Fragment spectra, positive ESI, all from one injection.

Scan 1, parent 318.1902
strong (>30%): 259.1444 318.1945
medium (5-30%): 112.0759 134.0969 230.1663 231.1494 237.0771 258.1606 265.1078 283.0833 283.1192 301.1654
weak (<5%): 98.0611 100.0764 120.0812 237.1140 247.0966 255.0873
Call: Neutral losses: NH3 to 301.1654. By mass alone: 134.0969 C9H12N+. Elutes at 158 s.

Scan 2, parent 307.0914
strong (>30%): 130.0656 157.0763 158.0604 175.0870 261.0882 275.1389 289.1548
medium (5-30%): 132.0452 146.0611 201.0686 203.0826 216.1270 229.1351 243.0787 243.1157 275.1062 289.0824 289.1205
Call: Ion C14H15N2O6+, likely [M+H]+ of C14H14N2O6; structure open. Estimated probability 0.92. Elutes at 178 s.
Annotated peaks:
130.0656 = C9H8N+
132.0452 = C8H6NO+
146.0611 = C9H8NO+
157.0763 = C10H9N2+
158.0604 = C10H8NO+
175.0870 = C10H11N2O+
203.0826 = C11H11N2O2+
261.0882 = C13H13N2O4+ (loss of CH2O2)
289.0824 = C14H13N2O5+ (loss of H2O)

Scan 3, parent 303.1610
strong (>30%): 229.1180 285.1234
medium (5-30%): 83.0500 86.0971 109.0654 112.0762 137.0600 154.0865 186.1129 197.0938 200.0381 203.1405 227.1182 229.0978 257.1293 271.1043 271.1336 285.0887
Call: By mass alone: 109.0654 C7H9O+, 86.0971 C5H12N+, 83.0500 C5H7O+. Often a marker: 86.0971 (leucine or isoleucine immonium); isomers are possible. Elutes at 178 s.

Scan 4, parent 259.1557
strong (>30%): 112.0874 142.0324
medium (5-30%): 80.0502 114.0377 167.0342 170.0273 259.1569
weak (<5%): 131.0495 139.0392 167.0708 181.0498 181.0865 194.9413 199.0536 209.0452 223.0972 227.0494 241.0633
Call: By mass alone: 112.0874 C5H10N3+, 80.0502 C5H6N+. Elutes at 179 s.

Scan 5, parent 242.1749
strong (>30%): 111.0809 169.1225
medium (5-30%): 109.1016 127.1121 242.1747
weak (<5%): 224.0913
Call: Tentative composition C13H24NO3+. Estimated probability 0.80. Elutes at 180 s.
Annotated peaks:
109.1016 = C8H13+
111.0809 = C7H11O+
127.1121 = C8H15O+
169.1225 = C10H17O2+ (loss of C3H7NO)
242.1747 = C13H24NO3+ (precursor)

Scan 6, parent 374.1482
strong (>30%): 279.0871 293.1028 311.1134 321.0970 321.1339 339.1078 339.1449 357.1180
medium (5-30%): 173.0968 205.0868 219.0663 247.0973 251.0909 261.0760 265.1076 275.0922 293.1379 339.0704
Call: Likely calcium adduct ion: CaC15H28NO7+. Estimated probability 0.87. Elutes at 181 s.

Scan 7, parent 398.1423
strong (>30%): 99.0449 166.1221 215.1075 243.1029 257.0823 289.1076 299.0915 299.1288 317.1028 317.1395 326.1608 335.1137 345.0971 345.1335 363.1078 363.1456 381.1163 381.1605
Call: Tentative composition C16H25NNaO9+. Another ion of the same compound would help confirm this. Estimated probability 0.56. Elutes at 185 s.
Annotated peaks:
99.0449 = C5H7O2+
215.1075 = C14H15O2+
243.1029 = C15H15O3+
257.0823 = C15H13O4+
381.1163 = C16H22NaO9+ (loss of NH3)

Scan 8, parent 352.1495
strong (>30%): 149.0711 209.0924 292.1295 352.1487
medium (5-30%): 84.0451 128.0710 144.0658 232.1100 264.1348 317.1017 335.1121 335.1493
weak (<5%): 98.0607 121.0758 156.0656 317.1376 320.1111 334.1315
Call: Neutral losses: C2H4O2 to 292.1295, C8H13NO5 to 149.0711. By mass alone: 144.0658 C6H10NO3+, 84.0451 C4H6NO+. Often a marker: 84.0451 (glutamate or glutamine fragment); isomers are possible. Ranked ion formulas (unconfirmed): C16H22N3O6+, score 0.09. Elutes at 201 s.

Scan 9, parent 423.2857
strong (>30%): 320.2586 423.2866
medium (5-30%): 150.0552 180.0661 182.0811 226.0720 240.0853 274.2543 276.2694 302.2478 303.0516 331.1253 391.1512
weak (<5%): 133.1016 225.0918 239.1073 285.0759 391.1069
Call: By mass alone: 133.1016 C10H13+. Ranked ion formulas (unconfirmed): C23H39N2O5+, score 0.38. Elutes at 204 s.

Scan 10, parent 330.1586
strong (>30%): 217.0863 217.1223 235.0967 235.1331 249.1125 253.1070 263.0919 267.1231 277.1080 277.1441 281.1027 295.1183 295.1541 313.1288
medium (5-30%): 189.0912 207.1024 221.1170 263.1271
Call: Not annotated. Elutes at 214 s.

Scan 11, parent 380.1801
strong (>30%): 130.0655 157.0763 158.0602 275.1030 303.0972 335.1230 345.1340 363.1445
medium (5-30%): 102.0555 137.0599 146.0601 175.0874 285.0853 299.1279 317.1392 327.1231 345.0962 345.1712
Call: Neutral losses: C2H7N to 335.1230. By mass alone: 157.0763 C10H9N2+, 130.0655 C9H8N+, 102.0555 C4H8NO2+. Often a marker: 130.0655 (indole methylene); isomers are possible. Elutes at 216 s.

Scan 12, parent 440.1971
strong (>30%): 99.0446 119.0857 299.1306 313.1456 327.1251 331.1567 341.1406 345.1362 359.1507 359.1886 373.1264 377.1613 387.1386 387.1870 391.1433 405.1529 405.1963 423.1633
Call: By mass alone: 119.0857 C9H11+, 99.0446 C5H7O2+. Elutes at 230 s.

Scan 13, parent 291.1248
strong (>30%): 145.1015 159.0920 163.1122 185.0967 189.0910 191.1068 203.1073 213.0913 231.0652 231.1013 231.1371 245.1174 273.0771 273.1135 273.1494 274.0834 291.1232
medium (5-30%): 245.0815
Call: By mass alone: 159.0920 C10H11N2+, 145.1015 C11H13+. Often a marker: 159.0920 (tryptophan immonium); isomers are possible. Elutes at 239 s.

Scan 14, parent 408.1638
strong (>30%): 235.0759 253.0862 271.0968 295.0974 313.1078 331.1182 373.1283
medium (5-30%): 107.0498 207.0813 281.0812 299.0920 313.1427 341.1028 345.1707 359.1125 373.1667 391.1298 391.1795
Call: Ion C20H26NO8+, likely [M+NH4]+ of C20H22O8; structure open. Estimated probability 0.94. Elutes at 241 s.
Annotated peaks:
107.0498 = C7H7O+
207.0813 = C15H11O+
271.0968 = C16H15O4+
281.0812 = C17H13O4+
295.0974 = C18H15O4+
299.0920 = C17H15O5+
313.1078 = C18H17O5+ (loss of C2H9NO3)
331.1182 = C18H19O6+ (loss of C2H7NO2)
341.1028 = C19H17O6+ (loss of CH9NO2)
359.1125 = C19H19O7+ (loss of CH7NO)
373.1283 = C20H21O7+ (loss of H2O + NH3)

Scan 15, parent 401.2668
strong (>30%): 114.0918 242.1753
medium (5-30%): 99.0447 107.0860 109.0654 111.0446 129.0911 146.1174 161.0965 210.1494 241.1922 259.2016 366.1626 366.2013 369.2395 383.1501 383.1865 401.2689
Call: [M+H]+ of C20H36N2O6; a weak lead is COC(=O)CCCCCNC(=O)CCCCC(=O)NCCCCCC(=O)OC or something close to it. Likely class: Fatty Acyls. Estimated probability 0.51. Elutes at 241 s.
Annotated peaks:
99.0447 = C5H7O2+
107.0860 = C8H11+
109.0654 = C7H9O+
111.0446 = C6H7O2+
114.0918 = C6H12NO+
129.0911 = C7H13O2+
146.1174 = C7H16NO2+
161.0965 = C11H13O+
210.1494 = C12H20NO2+
241.1922 = C13H25N2O2+
242.1753 = C13H24NO3+
259.2016 = C13H27N2O3+
369.2395 = C19H33N2O5+ (loss of CH4O)
401.2689 = C20H37N2O6+ (precursor)

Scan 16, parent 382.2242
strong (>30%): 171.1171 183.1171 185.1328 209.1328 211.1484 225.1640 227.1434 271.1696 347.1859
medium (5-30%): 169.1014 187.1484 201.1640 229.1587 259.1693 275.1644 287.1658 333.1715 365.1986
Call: Ion C20H32NO6+, likely [M+NH4]+ of C20H28O6; structure open. A better scan would help confirm this. Estimated probability 0.72. Elutes at 264 s.
Annotated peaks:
169.1014 = C13H13+
171.1171 = C13H15+
183.1171 = C14H15+
185.1328 = C14H17+
187.1484 = C14H19+
201.1640 = C15H21+
209.1328 = C16H17+
225.1640 = C17H21+
229.1587 = C16H21O+
259.1693 = C17H23O2+
271.1696 = C18H23O2+
275.1644 = C17H23O3+
287.1658 = C18H23O3+ (loss of C2H9NO3)
333.1715 = C19H25O5+ (loss of CH7NO)
347.1859 = C20H27O5+ (loss of H2O + NH3)
365.1986 = C20H29O6+ (loss of NH3)

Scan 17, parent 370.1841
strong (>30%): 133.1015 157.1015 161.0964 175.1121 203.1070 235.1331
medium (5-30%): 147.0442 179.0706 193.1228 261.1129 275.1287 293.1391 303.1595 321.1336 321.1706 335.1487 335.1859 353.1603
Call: Neutral losses: H2O + NH3 to 335.1487. By mass alone: 157.1015 C12H13+, 133.1015 C10H13+. Ranked ion formulas (unconfirmed): C16H29NNaO7+, score 0.19. Elutes at 287 s.

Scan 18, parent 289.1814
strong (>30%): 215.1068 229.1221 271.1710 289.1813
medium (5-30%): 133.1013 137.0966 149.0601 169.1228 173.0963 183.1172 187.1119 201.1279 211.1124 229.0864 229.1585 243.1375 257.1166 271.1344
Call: Composition C18H25O3+; not identified further. Estimated probability 0.99. Elutes at 299 s.
Annotated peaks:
133.1013 = C10H13+
137.0966 = C9H13O+
149.0601 = C9H9O2+
169.1228 = C10H17O2+
173.0963 = C12H13O+
183.1172 = C14H15+
187.1119 = C13H15O+
201.1279 = C14H17O+ (loss of C4H8O2)
211.1124 = C15H15O+ (loss of C3H10O2)
215.1068 = C14H15O2+ (loss of C4H10O)
229.1585 = C16H21O+ (loss of C2H4O2)
271.1710 = C18H23O2+ (loss of H2O)
289.1813 = C18H25O3+ (precursor)

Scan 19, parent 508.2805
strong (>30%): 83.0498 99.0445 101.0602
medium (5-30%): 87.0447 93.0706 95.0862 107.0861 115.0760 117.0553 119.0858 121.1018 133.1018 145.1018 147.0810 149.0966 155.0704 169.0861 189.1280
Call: By mass alone: 145.1018 C11H13+, 133.1018 C10H13+, 121.1018 C9H13+, 119.0858 C9H11+, 117.0553 C5H9O3+, 115.0760 C6H11O2+, 107.0861 C8H11+, 101.0602 C5H9O2+, 99.0445 C5H7O2+, 95.0862 C7H11+, 93.0706 C7H9+, 87.0447 C4H7O2+, 83.0498 C5H7O+. Ranked ion formulas (unconfirmed): C29H38N3O5+, score 0.20. Elutes at 313 s.

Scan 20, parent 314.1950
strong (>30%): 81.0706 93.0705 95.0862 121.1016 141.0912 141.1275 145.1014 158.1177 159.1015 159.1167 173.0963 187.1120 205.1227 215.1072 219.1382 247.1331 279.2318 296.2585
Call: Tentative composition C16H28NO5+. A better scan would help confirm this. Estimated probability 0.90. Elutes at 314 s.
Annotated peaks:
81.0706 = C6H9+
93.0705 = C7H9+
95.0862 = C7H11+
121.1016 = C9H13+
141.0912 = C8H13O2+
141.1275 = C9H17O+
145.1014 = C11H13+
158.1177 = C8H16NO2+
159.1015 = C8H15O3+
159.1167 = C12H15+
187.1120 = C13H15O+
205.1227 = C13H17O2+
215.1072 = C14H15O2+ (loss of C2H13NO3)
219.1382 = C14H19O2+ (loss of C2H9NO3)
247.1331 = C15H19O3+ (loss of CH9NO2)

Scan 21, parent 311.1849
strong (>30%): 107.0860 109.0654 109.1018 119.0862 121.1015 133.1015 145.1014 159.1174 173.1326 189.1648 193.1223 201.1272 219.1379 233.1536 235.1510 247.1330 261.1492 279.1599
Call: Ion C17H27O5+, likely [M+H]+ of C17H26O5; structure open. Estimated probability 0.87. Elutes at 315 s.
Annotated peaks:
107.0860 = C8H11+
109.0654 = C7H9O+
109.1018 = C8H13+
119.0862 = C9H11+
121.1015 = C9H13+
133.1015 = C10H13+
145.1014 = C11H13+
159.1174 = C12H15+
173.1326 = C13H17+
189.1648 = C14H21+
193.1223 = C12H17O2+
219.1379 = C14H19O2+ (loss of C3H8O3)
233.1536 = C15H21O2+ (loss of C2H6O3)
247.1330 = C15H19O3+ (loss of C2H8O2)
261.1492 = C16H21O3+ (loss of CH6O2)
279.1599 = C16H23O4+ (loss of CH4O)

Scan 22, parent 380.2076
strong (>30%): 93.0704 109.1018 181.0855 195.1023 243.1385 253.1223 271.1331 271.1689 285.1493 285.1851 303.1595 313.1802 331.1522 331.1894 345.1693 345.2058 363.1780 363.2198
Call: Ion C20H30NO6+, likely [M+NH4]+ of C20H26O6; structure open. Estimated probability 0.72. Elutes at 317 s.
Annotated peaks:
93.0704 = C7H9+
109.1018 = C8H13+
195.1023 = C11H15O3+
243.1385 = C16H19O2+
253.1223 = C17H17O2+
271.1331 = C17H19O3+
285.1493 = C18H21O3+ (loss of C2H9NO3)
285.1851 = C19H25O2+ (loss of CH5NO4)
303.1595 = C18H23O4+ (loss of C2H7NO2)

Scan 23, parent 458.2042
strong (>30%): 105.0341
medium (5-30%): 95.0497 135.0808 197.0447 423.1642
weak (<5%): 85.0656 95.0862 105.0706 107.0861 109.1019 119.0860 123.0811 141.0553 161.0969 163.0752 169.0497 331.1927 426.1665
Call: By mass alone: 95.0497 C6H7O+. Ranked ion formulas (unconfirmed): C21H32NO10+, score 0.17. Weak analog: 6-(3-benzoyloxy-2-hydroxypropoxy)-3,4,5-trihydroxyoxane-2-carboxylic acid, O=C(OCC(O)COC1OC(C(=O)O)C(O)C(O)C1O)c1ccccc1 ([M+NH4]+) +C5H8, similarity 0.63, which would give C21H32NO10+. Elutes at 319 s.

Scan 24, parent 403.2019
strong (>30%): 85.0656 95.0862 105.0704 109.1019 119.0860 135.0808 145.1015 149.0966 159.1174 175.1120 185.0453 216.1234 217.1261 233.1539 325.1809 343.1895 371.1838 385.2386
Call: By mass alone: 159.1174 C12H15+, 145.1015 C11H13+, 119.0860 C9H11+, 109.1019 C8H13+, 105.0704 C8H9+, 95.0862 C7H11+, 85.0656 C5H9O+. Elutes at 324 s.

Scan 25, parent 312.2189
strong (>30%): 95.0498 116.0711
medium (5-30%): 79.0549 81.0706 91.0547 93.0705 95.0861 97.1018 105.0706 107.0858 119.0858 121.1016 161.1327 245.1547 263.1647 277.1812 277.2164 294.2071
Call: By mass alone: 161.1327 C12H17+, 121.1016 C9H13+, 119.0858 C9H11+, 116.0711 C5H10NO2+, 107.0858 C8H11+, 105.0706 C8H9+, 97.1018 C7H13+, 95.0861 C7H11+, 95.0498 C6H7O+, 93.0705 C7H9+, 91.0547 C7H7+, 81.0706 C6H9+, 79.0549 C6H7+. Elutes at 331 s.

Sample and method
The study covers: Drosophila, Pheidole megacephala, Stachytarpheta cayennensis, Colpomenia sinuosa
Mass spectrometer: Q Exactive
Material: seawater dissolved organic matter
Method: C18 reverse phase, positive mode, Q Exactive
Latitude and longitude as deposited: 21.63 N, 158.05 W
Extract: methanol (100%)
Data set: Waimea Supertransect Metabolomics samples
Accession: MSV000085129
